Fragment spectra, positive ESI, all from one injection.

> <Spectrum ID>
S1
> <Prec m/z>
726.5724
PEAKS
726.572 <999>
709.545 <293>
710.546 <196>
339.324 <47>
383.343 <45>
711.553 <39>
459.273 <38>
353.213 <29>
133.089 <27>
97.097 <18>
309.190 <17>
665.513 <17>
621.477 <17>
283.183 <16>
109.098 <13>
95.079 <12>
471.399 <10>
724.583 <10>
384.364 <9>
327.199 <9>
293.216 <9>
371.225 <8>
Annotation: Best ion formula, uncertain: C38H80NO11+. (p = 0.84). Elutes at 32.9 min.
Peaks: 309.190 C14H29O7+; 339.324 C22H43O2+; 459.273 C20H43O11+; 665.513 C36H73O10+ (loss of C2H7NO); 709.545 C38H77O11+ (loss of NH3); 710.546 C37H76NO11+ (loss of CH4); 726.572 precursor

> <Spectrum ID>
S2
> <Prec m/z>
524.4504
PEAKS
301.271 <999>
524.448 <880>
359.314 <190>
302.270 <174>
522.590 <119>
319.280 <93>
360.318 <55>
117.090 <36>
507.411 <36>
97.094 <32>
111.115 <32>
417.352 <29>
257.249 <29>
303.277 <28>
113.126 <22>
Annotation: Best ion formula, uncertain: C28H62NO7+. Some main peaks are unassigned, so the spectrum may be mixed. Elutes at 33.0 min.

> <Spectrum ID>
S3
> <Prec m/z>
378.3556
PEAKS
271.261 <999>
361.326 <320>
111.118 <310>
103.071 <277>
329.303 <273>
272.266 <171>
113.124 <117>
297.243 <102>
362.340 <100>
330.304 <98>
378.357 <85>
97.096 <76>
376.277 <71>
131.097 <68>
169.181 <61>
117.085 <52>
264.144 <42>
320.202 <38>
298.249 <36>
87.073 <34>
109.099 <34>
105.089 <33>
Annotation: Best ion formula, uncertain: C21H48NO4+. This scan alone may not settle the call. Some main peaks are unassigned, so the spectrum may be mixed. Elutes at 33.0 min.

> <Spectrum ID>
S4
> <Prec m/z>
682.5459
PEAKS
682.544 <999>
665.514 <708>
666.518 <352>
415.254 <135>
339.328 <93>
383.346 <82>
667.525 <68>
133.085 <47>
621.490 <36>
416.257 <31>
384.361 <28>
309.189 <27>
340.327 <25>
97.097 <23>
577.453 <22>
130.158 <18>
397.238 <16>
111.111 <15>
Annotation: Best ion formula, uncertain: C36H76NO10+. (p = 0.84). Elutes at 33.0 min.
Peaks: 415.254 C18H39O10+; 621.490 C34H69O9+ (loss of C2H7NO); 665.514 C36H73O10+ (loss of NH3); 682.544 precursor

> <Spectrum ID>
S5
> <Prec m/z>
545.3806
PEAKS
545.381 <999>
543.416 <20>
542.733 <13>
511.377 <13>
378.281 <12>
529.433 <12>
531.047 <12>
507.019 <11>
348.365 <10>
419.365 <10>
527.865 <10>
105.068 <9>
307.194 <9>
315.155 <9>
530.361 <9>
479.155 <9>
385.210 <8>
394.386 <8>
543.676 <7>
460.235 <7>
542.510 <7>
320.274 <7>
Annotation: Best ion formula, uncertain: C28H58KO7+. Another ion of the same compound would help confirm this. Elutes at 33.1 min.

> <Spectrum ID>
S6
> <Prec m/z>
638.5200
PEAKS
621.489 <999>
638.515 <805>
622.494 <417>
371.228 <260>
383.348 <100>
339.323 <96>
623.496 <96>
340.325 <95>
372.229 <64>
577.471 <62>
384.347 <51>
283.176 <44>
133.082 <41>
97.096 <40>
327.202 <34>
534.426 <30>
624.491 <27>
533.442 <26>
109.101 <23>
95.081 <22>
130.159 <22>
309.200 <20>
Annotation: C34H72NO9+; most likely C34H68O9 as [M+NH4]+. No structure assigned. (p = 0.86). Elutes at 33.1 min.
Ranked candidates for C34H68O9 [M+NH4]+: CCCCCCCCC=CCCCCCCCCOCCOCCOCCOCCOCCOCCOCCOCCO: 0.40; something else: 0.60
Peaks: 339.323 C22H43O2+; 371.228 C16H35O9+; 577.471 C32H65O8+ (loss of C2H7NO); 621.489 C34H69O9+ (loss of NH3); 638.515 precursor

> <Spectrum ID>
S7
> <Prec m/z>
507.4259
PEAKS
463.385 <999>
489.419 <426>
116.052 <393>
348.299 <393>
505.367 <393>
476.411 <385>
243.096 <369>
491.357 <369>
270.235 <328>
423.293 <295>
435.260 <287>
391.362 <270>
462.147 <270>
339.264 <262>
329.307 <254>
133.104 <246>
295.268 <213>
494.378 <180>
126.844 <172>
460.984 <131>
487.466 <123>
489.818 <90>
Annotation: Best ion formula, uncertain: C28H59O7+. Another ion of the same compound would help confirm this. Some main peaks are unassigned, so the spectrum may be mixed. Elutes at 33.1 min.

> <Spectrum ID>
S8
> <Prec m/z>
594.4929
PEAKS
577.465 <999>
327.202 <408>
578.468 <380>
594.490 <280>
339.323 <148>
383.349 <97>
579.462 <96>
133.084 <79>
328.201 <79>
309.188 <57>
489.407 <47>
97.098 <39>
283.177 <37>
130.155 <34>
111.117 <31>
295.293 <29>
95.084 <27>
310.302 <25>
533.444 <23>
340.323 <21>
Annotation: Tentatively CCCCCCCCC=CCCCCCCCCOCCOCCOCCOCCOCCOCCOCCO or a related isomer (C32H64O8, [M+NH4]+). (p = 0.56). Elutes at 33.1 min.
Ranked candidates for C32H64O8 [M+NH4]+: CCCCCCCCC=CCCCCCCCCOCCOCCOCCOCCOCCOCCOCCO: 0.56; something else: 0.44
Peaks: 309.188 C14H29O7+; 327.202 C14H31O8+; 489.407 C28H57O6+; 577.465 C32H65O8+ (loss of NH3); 594.490 precursor

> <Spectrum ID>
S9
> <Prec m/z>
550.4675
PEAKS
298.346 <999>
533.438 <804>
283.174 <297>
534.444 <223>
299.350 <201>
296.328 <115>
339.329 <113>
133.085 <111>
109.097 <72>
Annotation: Best ion formula, uncertain: C30H64NO7+. (p = 0.65). Elutes at 33.2 min.
Peaks: 283.174 C12H27O7+; 296.328 C20H42N+; 298.346 C20H44N+; 533.438 C30H61O7+ (loss of NH3)

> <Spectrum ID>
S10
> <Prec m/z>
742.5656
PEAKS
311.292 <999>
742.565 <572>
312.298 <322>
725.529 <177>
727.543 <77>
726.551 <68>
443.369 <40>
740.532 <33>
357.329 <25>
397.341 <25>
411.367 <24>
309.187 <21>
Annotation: Tentatively CCCCCCCCCCCCCCCCCC(=O)OCCOCCOCCOCCOCCOCCOCCOCCOCCOCCO or a related isomer (C38H76O12, [M+NH4]+). Class: Fatty Acyls. (p = 0.64). Elutes at 33.3 min.
Ranked candidates for C38H76O12 [M+NH4]+: CCCCCCCCCCCCCCCCCC(=O)OCCOCCOCCOCCOCCOCCOCCOCCOCCOCCO: 0.64; something else: 0.36
Peaks: 311.292 C20H39O2+; 725.529 C38H77O12+ (loss of NH3); 742.565 precursor

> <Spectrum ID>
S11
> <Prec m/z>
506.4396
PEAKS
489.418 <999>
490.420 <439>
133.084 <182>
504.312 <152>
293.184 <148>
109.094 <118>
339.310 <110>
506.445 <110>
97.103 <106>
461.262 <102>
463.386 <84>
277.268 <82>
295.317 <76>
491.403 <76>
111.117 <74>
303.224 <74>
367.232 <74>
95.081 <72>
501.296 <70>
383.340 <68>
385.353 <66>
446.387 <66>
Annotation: C28H60NO6+; most likely C28H56O6 as [M+NH4]+. No structure assigned. This scan alone may not settle the call. (p = 0.80). Elutes at 33.3 min.
Ranked candidates for C28H56O6 [M+NH4]+: CCCCCCCCC=CCCCCCCCCOCCOCCOCCOCCOCCO: 0.37; something else: 0.63
Peaks: 111.117 C8H15+; 446.387 C25H52NO5+ (loss of C3H8O); 489.418 C28H57O6+ (loss of NH3); 506.445 precursor

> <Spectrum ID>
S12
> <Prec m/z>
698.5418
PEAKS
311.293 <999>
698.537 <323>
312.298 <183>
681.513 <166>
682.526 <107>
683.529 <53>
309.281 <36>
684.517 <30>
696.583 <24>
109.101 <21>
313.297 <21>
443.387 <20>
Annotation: Tentatively CCCCCCCCCCCCCCCCCC(=O)OCCOCCOCCOCCOCCOCCOCCOCCOCCO or a related isomer (C36H72O11, [M+NH4]+). Class: Fatty Acyls. (p = 0.66). Elutes at 33.3 min.
Ranked candidates for C36H72O11 [M+NH4]+: CCCCCCCCCCCCCCCCCC(=O)OCCOCCOCCOCCOCCOCCOCCOCCOCCO: 0.66; something else: 0.34
Peaks: 311.293 C20H39O2+; 681.513 C36H73O11+ (loss of NH3); 698.537 precursor

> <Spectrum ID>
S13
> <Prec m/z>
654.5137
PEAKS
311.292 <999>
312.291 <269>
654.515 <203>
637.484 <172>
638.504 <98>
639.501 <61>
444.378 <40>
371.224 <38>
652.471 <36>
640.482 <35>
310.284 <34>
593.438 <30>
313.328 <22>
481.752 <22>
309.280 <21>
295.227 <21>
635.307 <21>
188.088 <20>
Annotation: Best ion formula, uncertain: C34H72NO10+. This scan alone may not settle the call. (p = 0.80). Elutes at 33.3 min.
Peaks: 311.292 C20H39O2+; 312.291 C19H38NO2+; 637.484 C34H69O10+ (loss of NH3); 654.515 precursor

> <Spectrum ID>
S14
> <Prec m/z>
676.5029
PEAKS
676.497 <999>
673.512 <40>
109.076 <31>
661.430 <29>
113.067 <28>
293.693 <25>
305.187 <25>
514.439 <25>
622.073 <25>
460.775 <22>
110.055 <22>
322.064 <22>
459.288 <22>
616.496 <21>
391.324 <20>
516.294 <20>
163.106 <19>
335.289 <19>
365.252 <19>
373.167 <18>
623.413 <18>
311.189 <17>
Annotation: Best ion formula, uncertain: C34H71NNaO10+. Another ion of the same compound would help confirm this. Elutes at 33.3 min.

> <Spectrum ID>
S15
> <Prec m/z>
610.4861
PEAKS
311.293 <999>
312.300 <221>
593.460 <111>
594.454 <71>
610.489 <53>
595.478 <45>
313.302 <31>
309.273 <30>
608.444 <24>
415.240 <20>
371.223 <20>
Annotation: Tentatively CCCCCCCCCCCCCCCCCC(=O)OCCOCCOCCOCCOCCOCCOCCO or a related isomer (C32H64O9, [M+NH4]+). Class: Fatty Acyls. (p = 0.57). Elutes at 33.4 min.
Ranked candidates for C32H64O9 [M+NH4]+: CCCCCCCCCCCCCCCCCC(=O)OCCOCCOCCOCCOCCOCCOCCO: 0.57; something else: 0.43
Peaks: 311.293 C20H39O2+; 593.460 C32H65O9+ (loss of NH3); 594.454 C31H64NO9+ (loss of CH4); 610.489 precursor

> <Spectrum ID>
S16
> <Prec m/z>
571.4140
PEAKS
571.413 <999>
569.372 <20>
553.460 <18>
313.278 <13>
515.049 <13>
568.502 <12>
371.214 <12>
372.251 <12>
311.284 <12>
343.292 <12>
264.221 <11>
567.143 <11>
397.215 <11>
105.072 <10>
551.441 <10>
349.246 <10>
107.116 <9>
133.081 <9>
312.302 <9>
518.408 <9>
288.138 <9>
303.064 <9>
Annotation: Best ion formula, uncertain: C30H60NaO8+. Another ion of the same compound would help confirm this. Elutes at 33.4 min.

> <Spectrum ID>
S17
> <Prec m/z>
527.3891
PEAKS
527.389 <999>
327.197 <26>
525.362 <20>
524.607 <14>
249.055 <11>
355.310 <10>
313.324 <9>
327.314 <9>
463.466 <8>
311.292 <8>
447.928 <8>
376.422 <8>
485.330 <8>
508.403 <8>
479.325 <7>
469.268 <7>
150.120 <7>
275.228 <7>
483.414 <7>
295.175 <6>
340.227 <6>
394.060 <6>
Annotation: Composition C28H56NaO7+; not identified further. Another ion of the same compound would help confirm this. Elutes at 33.5 min.

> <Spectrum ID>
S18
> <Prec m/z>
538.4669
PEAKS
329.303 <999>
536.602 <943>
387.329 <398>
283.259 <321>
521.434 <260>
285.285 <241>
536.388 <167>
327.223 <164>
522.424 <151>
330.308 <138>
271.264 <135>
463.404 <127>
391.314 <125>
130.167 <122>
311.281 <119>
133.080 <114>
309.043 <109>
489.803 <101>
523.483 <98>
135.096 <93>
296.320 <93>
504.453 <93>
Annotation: Neutral losses: NH3 to 521.434. Elutes at 33.5 min.

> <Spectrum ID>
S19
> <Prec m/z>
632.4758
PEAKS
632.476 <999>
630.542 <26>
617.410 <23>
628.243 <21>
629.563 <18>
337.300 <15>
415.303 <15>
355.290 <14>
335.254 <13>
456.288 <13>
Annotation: Best ion formula, uncertain: C32H67NNaO9+. Another ion of the same compound would help confirm this. Elutes at 33.6 min.

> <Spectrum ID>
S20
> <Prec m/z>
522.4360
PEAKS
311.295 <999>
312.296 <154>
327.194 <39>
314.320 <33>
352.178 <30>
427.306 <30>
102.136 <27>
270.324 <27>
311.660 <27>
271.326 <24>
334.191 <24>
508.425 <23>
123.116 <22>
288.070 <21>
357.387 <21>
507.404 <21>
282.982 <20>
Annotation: Composition C28H60NO7+; not identified further. Some main peaks are unassigned, so the spectrum may be mixed. Elutes at 33.6 min.

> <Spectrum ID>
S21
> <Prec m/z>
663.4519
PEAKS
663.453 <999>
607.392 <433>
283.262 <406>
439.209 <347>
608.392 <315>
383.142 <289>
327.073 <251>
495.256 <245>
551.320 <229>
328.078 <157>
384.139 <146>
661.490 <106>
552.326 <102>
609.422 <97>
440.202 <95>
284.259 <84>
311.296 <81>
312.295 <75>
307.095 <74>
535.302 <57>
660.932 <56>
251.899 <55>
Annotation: C42H64O4P+; most likely C42H63O4P as [M+H]+. No structure assigned. Elutes at 33.8 min.

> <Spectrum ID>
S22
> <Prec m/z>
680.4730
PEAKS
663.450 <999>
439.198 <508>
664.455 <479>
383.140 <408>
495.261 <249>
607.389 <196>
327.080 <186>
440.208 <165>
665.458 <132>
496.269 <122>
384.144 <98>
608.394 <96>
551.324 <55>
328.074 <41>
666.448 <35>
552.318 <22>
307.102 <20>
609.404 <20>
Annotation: Likely Tris(2,4-di-tert-butylphenyl)phosphate, CC(C)(C)c1ccc(OP(=O)(Oc2ccc(C(C)(C)C)cc2C(C)(C)C)Oc2ccc(C(C)(C)C)cc2C(C)(C)C)c(C(C)(C)C)c1 (C42H63O4P, [M+NH4]+). Class: Organic phosphoric acids and derivatives. (p = 0.81). Elutes at 34.0 min.
Ranked candidates for C42H63O4P [M+NH4]+: Tris(2,4-di-tert-butylphenyl)phosphate, CC(C)(C)c1ccc(OP(=O)(Oc2ccc(C(C)(C)C)cc2C(C)(C)C)Oc2ccc(C(C)(C)C)cc2C(C)(C)C)c(C(C)(C)C)c1: 0.81; something else: 0.19
Peaks: 383.140 C22H24O4P+; 439.198 C26H32O4P+; 495.261 C30H40O4P+; 551.324 C34H48O4P+; 607.389 C38H56O4P+ (loss of C4H11N); 663.450 C42H64O4P+ (loss of NH3)

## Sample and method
Species: Bacteria (unidentified marine isolate)
MS platform: micrOTOF-Q II
Preparation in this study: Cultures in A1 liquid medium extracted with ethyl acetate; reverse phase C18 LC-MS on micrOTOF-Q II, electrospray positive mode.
Extract: ethyl acetate
Insecticidal activity class: C
Method: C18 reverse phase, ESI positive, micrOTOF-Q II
Medium: A1 liquid medium
Material: bacterial culture extract
Project: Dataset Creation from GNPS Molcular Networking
